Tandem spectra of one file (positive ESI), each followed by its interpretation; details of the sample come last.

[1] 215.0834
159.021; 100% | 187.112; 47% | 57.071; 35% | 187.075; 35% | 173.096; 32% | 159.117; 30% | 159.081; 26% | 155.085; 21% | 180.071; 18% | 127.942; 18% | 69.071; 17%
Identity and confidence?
Ion formula probably C10H16O3P+. A better scan would help confirm this. It comes off at 10.3 min.

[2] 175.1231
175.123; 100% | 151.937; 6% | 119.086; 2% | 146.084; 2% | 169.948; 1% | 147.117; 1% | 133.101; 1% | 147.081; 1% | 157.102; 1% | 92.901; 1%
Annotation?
Ion formula probably C11H15N2+. The call may need more than this one scan. It comes off at 9.7 min.

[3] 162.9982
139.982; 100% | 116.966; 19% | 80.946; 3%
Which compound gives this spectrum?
Reads as inorganic or metal-containing ion. Estimated probability 0.80. It comes off at 9.2 min.

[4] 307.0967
307.096; 100% precursor | 121.029; 80% C7H5O2+ | 213.055; 37% C13H9O3+ | 303.340; 5% | 69.977; 2% | 113.994; 2% | 203.238; 2% | 288.003; 2% | 104.914; 2%
Annotation?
Ion formula probably C19H15O4+. Estimated probability 0.88. It comes off at 10.0 min.

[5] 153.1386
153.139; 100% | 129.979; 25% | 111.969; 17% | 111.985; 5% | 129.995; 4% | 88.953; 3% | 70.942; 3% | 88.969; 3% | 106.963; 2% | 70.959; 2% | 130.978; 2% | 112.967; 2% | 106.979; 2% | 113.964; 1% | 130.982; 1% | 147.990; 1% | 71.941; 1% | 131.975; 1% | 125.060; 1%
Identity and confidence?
Reads as inorganic or metal-containing ion. Estimated probability 0.80. It comes off at 9.9 min.

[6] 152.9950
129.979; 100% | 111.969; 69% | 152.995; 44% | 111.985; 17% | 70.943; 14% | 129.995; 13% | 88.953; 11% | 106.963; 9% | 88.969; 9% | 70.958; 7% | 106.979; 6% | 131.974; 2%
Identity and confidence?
Reads as inorganic or metal-containing ion. Estimated probability 0.80. It comes off at 9.8 min.

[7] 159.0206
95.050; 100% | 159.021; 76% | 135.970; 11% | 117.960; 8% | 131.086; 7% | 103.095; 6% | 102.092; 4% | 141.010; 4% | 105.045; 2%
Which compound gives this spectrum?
Ion formula probably C6H8O3P+. It comes off at 10.3 min.

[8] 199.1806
74.097; 100% C4H12N+ | 199.180; 87% precursor | 100.076; 41% C5H10NO+ | 171.117; 16% | 143.086; 15% | 171.080; 14% | 184.088; 10% | 157.101; 8% | 128.062; 8% | 134.958; 6% | 148.098; 5% | 181.102; 5% | 181.112; 5%
Annotation?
Ion C11H23N2O+, likely [M+H]+ of C11H22N2O; structure open. Estimated probability 0.83. It comes off at 9.2 min.
Candidates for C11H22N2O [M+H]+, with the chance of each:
- 3-cyclohexyl-1,1-diethylurea, CCN(CC)C(=O)NC1CCCCC1: 0.10
- not listed: 0.90

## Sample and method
MS platform: Orbitrap QExactive HF
Study design: Interlaboratory comparison of LC-MS/MS analysis of marine dissolved organic matter and algal extracts. Samples include algal extract, a marine DOM mixture, and their mixtures at different ratios, with blanks and QC.
This injection: run type: blank
Dataset: DOM Interlab-LCMS 2021 - lab15
Repository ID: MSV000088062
